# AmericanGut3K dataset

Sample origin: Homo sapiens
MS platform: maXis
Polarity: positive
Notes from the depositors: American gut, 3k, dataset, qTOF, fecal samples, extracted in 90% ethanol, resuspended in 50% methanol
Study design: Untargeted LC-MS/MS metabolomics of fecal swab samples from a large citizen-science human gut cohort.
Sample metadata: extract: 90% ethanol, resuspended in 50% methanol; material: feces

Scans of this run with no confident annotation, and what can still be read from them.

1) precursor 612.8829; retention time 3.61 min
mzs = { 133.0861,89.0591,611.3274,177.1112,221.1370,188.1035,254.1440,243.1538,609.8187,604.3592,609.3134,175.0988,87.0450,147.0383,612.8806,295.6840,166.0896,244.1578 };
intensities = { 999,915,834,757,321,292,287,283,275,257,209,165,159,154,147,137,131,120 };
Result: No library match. No confident formula.

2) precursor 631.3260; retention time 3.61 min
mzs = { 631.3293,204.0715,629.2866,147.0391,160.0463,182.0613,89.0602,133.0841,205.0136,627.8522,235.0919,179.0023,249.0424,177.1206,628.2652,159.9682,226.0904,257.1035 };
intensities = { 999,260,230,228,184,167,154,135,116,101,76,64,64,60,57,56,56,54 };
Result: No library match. No confident formula.

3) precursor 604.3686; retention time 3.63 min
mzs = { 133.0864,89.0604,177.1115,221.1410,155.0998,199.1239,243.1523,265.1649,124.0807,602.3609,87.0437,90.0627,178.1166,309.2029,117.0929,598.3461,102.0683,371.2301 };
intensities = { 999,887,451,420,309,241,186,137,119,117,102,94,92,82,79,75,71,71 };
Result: Ion formula probably C30H54NO11+. This scan alone may not settle the call.
Peaks:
- 87.0437 = C4H7O2+
- 89.0604 = C4H9O2+
- 133.0864 = C6H13O3+
- 177.1115 = C8H17O4+
- 221.1410 = C13H19NO2+•
- 265.1649 = C12H25O6+
